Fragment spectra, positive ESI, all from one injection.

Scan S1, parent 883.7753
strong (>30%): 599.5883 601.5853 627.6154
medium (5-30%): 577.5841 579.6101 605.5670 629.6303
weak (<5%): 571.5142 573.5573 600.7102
Composition C55H104NaO6+; not identified further. A better scan would help confirm this. Eluted at 28.8 min.

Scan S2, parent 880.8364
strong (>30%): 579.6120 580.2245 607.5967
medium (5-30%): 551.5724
Tentative composition C55H110NO6+. Eluted at 29.1 min.

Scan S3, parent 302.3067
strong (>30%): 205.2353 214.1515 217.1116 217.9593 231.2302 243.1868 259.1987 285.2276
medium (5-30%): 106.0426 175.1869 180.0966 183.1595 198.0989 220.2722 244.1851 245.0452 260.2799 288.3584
Composition C18H40NO2+; not identified further. Some main peaks are unassigned, so the spectrum may be mixed. Eluted at 29.3 min.

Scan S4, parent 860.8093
strong (>30%): 575.5243 577.5483 602.5289 [C39H70O4+•] 603.5385 [C39H71O4+]
medium (5-30%): 198.1612 240.2142 266.3168 573.4776 574.4894 601.5510 604.5281 802.7007
weak (<5%): 553.5553 576.5278 580.6477 581.6023 842.8713 843.7877
Tentative composition C55H106NO5+. Eluted at 28.8 min.

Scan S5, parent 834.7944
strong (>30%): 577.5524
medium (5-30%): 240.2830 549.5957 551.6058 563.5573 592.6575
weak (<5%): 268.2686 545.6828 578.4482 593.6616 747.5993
Tentative composition C53H104NO5+. Eluted at 28.9 min.

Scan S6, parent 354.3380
strong (>30%): 336.3286 [C22H42NO+ loss of H2O]
medium (5-30%): 281.2458 282.3396 294.2373 337.3418
weak (<5%): 236.1718 267.1135 269.1738 295.2480
C22H44NO2+; most likely C22H43NO2 as [M+H]+. No structure assigned. Eluted at 29.3 min.

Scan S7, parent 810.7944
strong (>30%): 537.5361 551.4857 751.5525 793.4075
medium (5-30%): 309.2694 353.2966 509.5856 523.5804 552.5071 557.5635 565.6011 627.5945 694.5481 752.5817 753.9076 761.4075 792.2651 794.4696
Tentative composition C51H104NO5+. A better scan would help confirm this. Eluted at 29.0 min.

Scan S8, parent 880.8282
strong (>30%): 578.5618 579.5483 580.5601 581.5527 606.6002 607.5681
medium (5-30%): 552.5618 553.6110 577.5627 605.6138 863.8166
Tentative composition C55H108NO6+. What was isolated is the M+2 isotope of that ion. Eluted at 28.7 min.

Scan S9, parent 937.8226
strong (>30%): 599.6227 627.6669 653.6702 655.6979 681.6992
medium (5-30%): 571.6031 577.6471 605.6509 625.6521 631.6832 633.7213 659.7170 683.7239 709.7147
Composition C59H110NaO6+; not identified further. A better scan would help confirm this. Eluted at 29.1 min.

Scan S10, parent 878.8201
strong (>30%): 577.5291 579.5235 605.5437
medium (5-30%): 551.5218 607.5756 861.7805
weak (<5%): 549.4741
Composition C55H108NO6+; not identified further. A better scan would help confirm this. Eluted at 28.8 min.

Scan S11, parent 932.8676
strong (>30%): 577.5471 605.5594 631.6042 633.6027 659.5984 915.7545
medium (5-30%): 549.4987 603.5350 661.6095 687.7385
Tentative composition C59H114NO6+. A better scan would help confirm this. Eluted at 29.1 min.

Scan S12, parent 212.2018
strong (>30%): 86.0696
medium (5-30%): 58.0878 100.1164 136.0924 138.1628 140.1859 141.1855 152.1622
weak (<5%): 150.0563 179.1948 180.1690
Tentative composition C13H26NO+. Some main peaks are unassigned, so the spectrum may be mixed. Eluted at 28.9 min.

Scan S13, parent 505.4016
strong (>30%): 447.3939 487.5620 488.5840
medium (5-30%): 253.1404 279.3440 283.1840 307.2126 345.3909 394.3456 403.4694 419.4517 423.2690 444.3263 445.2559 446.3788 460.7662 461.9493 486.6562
Tentative composition C30H53N2O4+. A better scan would help confirm this. Some main peaks are unassigned, so the spectrum may be mixed. Eluted at 29.3 min.

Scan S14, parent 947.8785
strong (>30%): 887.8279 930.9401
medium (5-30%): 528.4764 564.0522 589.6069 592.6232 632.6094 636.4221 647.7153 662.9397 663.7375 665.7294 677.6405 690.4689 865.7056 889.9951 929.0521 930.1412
Tentative composition C59H115N2O6+. This ion alone may not settle the call. Eluted at 29.2 min.

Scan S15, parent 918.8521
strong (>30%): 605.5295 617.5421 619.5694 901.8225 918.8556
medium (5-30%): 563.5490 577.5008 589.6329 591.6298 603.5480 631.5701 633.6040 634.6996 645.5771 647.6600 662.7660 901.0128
Composition C58H112NO6+; not identified further. Eluted at 28.9 min.

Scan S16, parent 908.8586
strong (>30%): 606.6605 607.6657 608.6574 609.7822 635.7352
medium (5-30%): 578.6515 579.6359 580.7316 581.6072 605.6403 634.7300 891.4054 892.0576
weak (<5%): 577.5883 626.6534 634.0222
Composition C57H112NO6+; not identified further. What was isolated is the M+2 isotope of that ion. Eluted at 29.2 min.

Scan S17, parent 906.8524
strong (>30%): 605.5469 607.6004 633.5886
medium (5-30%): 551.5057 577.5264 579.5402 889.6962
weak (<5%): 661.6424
Composition C57H112NO6+; not identified further. Eluted at 29.1 min.

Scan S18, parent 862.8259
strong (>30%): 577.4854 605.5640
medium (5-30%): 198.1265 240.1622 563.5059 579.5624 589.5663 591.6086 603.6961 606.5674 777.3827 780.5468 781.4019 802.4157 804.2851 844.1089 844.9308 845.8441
Tentative composition C55H108NO5+. A better scan would help confirm this. Some main peaks are unassigned, so the spectrum may be mixed. Eluted at 29.3 min.

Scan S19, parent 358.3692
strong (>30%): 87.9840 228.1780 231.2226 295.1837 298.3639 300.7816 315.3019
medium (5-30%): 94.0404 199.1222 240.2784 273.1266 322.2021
Tentative composition C22H48NO2+. Some main peaks are unassigned, so the spectrum may be mixed. Eluted at 28.8 min.

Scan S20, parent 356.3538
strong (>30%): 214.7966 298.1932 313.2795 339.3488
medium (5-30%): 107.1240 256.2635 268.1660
Tentative composition C22H46NO2+. Some main peaks are unassigned, so the spectrum may be mixed. Eluted at 28.9 min.

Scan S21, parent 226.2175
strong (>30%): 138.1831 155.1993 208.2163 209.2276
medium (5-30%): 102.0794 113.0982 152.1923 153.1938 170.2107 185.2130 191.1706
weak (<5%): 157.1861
Tentative composition C14H28NO+. A better scan would help confirm this. Some main peaks are unassigned, so the spectrum may be mixed. Eluted at 28.8 min.

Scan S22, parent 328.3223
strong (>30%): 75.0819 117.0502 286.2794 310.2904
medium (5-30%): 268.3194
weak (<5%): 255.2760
Tentative composition C20H42NO2+. Some main peaks are unassigned, so the spectrum may be mixed. Eluted at 29.3 min.

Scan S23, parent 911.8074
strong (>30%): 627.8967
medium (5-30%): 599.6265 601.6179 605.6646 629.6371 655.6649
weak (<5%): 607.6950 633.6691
Composition C57H108NaO6+; not identified further. A better scan would help confirm this. Eluted at 29.1 min.

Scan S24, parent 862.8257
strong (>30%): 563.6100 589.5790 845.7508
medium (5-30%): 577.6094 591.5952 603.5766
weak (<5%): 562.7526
Tentative composition C55H108NO5+. Eluted at 28.9 min.

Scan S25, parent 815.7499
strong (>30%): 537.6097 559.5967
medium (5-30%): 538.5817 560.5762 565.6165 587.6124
Tentative composition C51H100NaO5+. This ion alone may not settle the call. Eluted at 29.0 min.

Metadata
Organism or sample type: Homo sapiens
Instrument: LTQ Orbitrap Velos
Time: 48 h
Treatment: viral protein NSP12 plasmid
Material: cells
Strain: HEK293T
Dataset: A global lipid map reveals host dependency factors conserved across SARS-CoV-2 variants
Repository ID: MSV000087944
